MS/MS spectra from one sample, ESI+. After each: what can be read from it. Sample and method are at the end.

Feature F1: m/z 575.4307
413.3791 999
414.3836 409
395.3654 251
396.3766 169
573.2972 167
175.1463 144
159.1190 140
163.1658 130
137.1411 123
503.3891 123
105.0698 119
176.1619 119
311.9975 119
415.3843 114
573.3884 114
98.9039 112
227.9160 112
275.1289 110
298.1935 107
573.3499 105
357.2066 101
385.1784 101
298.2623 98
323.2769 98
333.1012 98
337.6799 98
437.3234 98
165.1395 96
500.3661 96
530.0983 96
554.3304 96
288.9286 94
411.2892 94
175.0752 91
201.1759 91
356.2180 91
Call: Best ion formula, uncertain: C35H59O6+. Confidence 0.57. Elutes at 7.5 min.
Annotated peaks: m/z 105.0698 C8H9+; m/z 175.0752 C11H11O2+; m/z 175.1463 C13H19+; m/z 275.1289 C16H19O4+; m/z 323.2769 C24H35+; m/z 395.3654 C29H47+ (C6H12O6 lost); m/z 413.3791 C29H49O+ (C6H10O5 lost); m/z 437.3234 C26H45O5+ (C9H14O lost); m/z 503.3891 C35H51O2+ (H8O4 lost)

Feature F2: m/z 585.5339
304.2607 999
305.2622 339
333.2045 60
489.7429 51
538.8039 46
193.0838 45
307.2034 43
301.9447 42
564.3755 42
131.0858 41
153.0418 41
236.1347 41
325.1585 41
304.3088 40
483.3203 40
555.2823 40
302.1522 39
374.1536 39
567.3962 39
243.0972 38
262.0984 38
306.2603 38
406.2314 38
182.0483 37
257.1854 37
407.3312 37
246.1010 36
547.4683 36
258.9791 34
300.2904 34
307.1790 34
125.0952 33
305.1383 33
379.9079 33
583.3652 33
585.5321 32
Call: Tentatively the lipid FA 18:1 amide (C18H35NO, [2M+Na]+). This ion alone may not settle the call. Confidence 0.51. Elutes at 7.9 min.
Annotated peaks: m/z 131.0858 C10H11+; m/z 585.5321 precursor

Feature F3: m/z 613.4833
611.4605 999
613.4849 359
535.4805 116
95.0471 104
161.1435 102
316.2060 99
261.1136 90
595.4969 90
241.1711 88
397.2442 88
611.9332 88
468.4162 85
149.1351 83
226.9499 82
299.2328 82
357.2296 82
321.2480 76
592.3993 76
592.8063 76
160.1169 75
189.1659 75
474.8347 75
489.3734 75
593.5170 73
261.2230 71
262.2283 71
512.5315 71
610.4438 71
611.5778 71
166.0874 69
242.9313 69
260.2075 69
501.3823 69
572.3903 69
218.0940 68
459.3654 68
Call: Best ion formula, uncertain: C39H65O5+. A better scan would help confirm this. Some main peaks are unassigned, so the spectrum may be mixed. Elutes at 11.0 min.

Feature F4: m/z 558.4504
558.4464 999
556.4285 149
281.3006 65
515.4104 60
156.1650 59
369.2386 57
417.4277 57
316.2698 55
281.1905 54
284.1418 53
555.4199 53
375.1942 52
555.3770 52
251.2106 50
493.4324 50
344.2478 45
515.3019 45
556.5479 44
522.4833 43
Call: Best ion formula, uncertain: C33H61NNaO4+. This ion alone may not settle the call. Elutes at 10.1 min.

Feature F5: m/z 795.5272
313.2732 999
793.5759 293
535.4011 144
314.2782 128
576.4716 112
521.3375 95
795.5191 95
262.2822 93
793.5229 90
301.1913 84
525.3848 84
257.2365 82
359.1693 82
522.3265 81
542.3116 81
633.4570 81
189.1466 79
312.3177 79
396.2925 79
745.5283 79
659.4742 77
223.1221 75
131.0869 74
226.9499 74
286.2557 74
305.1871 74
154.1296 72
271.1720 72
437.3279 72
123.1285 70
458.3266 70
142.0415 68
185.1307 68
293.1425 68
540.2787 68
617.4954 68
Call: Probably SQDG 32:0, C41H78O12S, as [M+H]+. Confidence 0.80. Elutes at 9.7 min.
Annotated peaks: m/z 131.0869 C10H11+; m/z 185.1307 C14H17+; m/z 189.1466 C10H21O3+; m/z 226.9499 C4H3O9S+; m/z 293.1425 C13H25O5S+; m/z 301.1913 C23H25+; m/z 305.1871 C22H25O+; m/z 313.2732 C19H37O3+; m/z 521.3375 C26H49O10+; m/z 525.3848 C27H57O7S+; m/z 535.4011 C29H59O6S+; m/z 795.5191 precursor

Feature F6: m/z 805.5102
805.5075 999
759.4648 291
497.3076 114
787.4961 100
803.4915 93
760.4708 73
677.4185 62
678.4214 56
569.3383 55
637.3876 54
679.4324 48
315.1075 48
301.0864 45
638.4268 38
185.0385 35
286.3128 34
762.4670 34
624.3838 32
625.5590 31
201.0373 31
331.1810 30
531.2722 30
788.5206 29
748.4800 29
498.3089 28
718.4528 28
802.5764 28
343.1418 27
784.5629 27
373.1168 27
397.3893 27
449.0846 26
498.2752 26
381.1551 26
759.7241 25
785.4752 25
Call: Likely formula C43H74O12 ([M+Na]+, ion C43H74NaO12+). A better scan would help confirm this. Confidence 0.71. Elutes at 9.9 min.
Annotated peaks: m/z 531.2722 C24H44NaO11+; m/z 679.4324 C36H64NaO10+ (C7H10O2 lost); m/z 759.4648 C41H68NaO11+ (C2H6O lost); m/z 787.4961 C43H72NaO11+ (H2O lost); m/z 805.5075 precursor

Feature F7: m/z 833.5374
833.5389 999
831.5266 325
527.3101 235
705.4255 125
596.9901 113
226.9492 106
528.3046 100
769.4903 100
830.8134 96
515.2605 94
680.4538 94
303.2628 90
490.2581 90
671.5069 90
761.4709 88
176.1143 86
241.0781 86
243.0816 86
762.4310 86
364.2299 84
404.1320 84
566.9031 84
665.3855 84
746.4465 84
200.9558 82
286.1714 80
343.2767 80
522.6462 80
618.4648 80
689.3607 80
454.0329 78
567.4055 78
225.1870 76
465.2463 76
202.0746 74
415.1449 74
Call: Best ion formula, uncertain: C42H82KO13+. This ion alone may not settle the call. Confidence 0.76. Elutes at 10.4 min.
Annotated peaks: m/z 225.1870 C14H25O2+; m/z 243.0816 C18H11O+; m/z 343.2767 C22H40K+; m/z 465.2463 C20H42KO9+; m/z 515.2605 C24H44KO9+; m/z 527.3101 C24H47O12+; m/z 665.3855 C31H62KO12+ (C11H20O lost); m/z 705.4255 C34H66KO12+ (C8H16O lost); m/z 769.4903 C40H74KO11+ (C2H8O2 lost); m/z 833.5389 precursor

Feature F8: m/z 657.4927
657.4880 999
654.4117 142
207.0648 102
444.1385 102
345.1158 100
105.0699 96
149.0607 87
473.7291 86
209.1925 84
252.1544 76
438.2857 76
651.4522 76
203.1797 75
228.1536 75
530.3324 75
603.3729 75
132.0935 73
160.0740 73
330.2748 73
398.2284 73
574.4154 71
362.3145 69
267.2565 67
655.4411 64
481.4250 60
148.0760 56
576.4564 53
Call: Likely formula C35H70O9 ([M+Na]+, ion C35H70NaO9+). This ion alone may not settle the call. Confidence 0.77. Elutes at 7.8 min.
Annotated peaks: m/z 105.0699 C8H9+; m/z 149.0607 C9H9O2+; m/z 203.1797 C15H23+; m/z 657.4880 precursor

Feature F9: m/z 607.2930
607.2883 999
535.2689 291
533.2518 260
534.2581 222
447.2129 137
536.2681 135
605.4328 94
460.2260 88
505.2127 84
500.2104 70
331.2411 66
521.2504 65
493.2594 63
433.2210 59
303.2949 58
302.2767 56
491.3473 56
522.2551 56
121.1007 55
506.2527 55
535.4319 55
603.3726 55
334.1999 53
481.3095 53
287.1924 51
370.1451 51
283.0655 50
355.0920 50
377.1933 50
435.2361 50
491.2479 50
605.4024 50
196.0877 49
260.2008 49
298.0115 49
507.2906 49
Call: Best ion formula, uncertain: C36H39N4O5+. This ion alone may not settle the call. Confidence 0.53. Elutes at 9.2 min.
Annotated peaks: m/z 121.1007 C9H13+; m/z 196.0877 C12H10N3+; m/z 260.2008 C17H26NO+; m/z 334.1999 C19H28NO4+; m/z 355.0920 C23H15O4+; m/z 370.1451 C24H20NO3+; m/z 493.2594 C31H33N4O2+ (C5H6O3 lost); m/z 505.2127 C32H29N2O4+ (C4H10N2O lost); m/z 521.2504 C32H33N4O3+ (C4H6O2 lost); m/z 533.2518 C33H33N4O3+ (C3H6O2 lost); m/z 534.2581 C35H36NO4+ (CH3N3O lost); m/z 535.2689 C33H35N4O3+ (C3H4O2 lost); m/z 607.2883 precursor

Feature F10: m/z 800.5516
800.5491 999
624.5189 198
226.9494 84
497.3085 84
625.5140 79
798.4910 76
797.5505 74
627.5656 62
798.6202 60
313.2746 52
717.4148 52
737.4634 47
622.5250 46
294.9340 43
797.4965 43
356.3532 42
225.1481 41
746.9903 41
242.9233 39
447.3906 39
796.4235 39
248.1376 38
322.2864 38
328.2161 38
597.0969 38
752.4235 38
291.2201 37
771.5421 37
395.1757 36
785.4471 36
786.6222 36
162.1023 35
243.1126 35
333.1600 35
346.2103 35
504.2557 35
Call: Best ion formula, uncertain: C43H78NO12+. This ion alone may not settle the call. Confidence 0.69. Elutes at 9.8 min.
Annotated peaks: m/z 225.1481 C13H21O3+; m/z 313.2746 C19H37O3+; m/z 333.1600 C26H21+; m/z 356.3532 C22H46NO2+; m/z 497.3085 C27H45O8+; m/z 624.5189 C37H70NO6+ (C6H8O6 lost); m/z 625.5140 C41H69O4+ (C2H9NO8 lost); m/z 800.5491 precursor

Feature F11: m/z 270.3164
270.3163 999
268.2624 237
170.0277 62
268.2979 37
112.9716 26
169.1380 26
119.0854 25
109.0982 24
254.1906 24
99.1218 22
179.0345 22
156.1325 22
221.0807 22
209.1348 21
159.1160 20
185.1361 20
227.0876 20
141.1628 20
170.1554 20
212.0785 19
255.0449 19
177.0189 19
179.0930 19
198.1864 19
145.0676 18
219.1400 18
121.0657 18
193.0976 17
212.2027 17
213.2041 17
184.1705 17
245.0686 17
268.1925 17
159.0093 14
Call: Best ion formula, uncertain: C18H40N+. Elutes at 7.4 min.

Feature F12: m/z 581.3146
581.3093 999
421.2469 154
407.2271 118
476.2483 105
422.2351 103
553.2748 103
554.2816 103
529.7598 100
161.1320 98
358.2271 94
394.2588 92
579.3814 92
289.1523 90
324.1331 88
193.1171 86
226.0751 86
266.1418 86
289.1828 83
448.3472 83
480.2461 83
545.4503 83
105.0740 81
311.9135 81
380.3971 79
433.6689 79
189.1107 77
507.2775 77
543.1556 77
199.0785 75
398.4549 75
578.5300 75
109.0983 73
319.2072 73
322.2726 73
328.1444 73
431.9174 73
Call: Likely formula C35H40N4O4 ([M+H]+, ion C35H41N4O4+). A better scan would help confirm this. Confidence 0.73. Elutes at 7.7 min.
Annotated peaks: m/z 161.1320 C12H17+; m/z 193.1171 C7H17N2O4+; m/z 289.1523 C16H21N2O3+; m/z 319.2072 C23H27O+; m/z 324.1331 C18H18N3O3+; m/z 328.1444 C21H18N3O+; m/z 358.2271 C24H28N3+; m/z 407.2271 C27H27N4+ (C8H14O4 lost); m/z 421.2469 C26H33N2O3+ (C9H8N2O lost); m/z 480.2461 C34H30N3+ (CH11NO4 lost); m/z 507.2775 C32H35N4O2+ (C3H6O2 lost); m/z 553.2748 C33H37N4O4+ (C2H4 lost); m/z 581.3093 precursor

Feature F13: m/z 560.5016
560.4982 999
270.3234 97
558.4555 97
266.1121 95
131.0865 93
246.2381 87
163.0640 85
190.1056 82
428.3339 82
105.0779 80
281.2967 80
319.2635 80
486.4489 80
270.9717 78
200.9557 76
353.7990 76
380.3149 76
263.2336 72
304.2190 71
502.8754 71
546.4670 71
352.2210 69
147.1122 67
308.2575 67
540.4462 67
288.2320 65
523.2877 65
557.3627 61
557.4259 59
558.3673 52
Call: Composition C34H67NNaO3+; not identified further. This ion alone may not settle the call. Elutes at 10.5 min.

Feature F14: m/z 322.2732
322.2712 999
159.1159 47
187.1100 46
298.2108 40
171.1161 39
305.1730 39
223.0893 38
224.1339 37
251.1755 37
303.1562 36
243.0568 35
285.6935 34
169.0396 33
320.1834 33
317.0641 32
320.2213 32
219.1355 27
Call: Best ion formula, uncertain: C20H36NO2+. Elutes at 7.5 min.

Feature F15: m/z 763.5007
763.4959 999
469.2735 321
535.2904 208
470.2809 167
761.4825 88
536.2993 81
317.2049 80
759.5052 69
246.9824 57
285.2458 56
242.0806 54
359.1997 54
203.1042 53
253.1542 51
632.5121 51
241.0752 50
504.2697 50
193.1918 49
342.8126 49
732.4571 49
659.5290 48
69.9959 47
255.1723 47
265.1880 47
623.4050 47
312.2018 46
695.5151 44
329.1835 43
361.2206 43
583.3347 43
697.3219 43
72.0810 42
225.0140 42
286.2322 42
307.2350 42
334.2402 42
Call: Best ion formula, uncertain: C38H76KO12+. This ion alone may not settle the call. Elutes at 9.4 min.

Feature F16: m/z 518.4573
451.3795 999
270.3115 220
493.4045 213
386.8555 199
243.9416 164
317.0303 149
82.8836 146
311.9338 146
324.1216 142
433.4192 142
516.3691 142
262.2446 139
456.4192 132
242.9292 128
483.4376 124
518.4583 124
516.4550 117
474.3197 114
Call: Best ion formula, uncertain: C33H60NO3+. This ion alone may not settle the call. Some main peaks are unassigned, so the spectrum may be mixed. Elutes at 10.3 min.

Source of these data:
Organism: Cyanobacteria
Mass spectrometer: maXis
Preparation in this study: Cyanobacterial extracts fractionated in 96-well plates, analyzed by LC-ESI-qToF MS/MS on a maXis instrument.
Method: LC-ESI-qToF MS/MS, maXis
Title: Cyanobacteria
Accession: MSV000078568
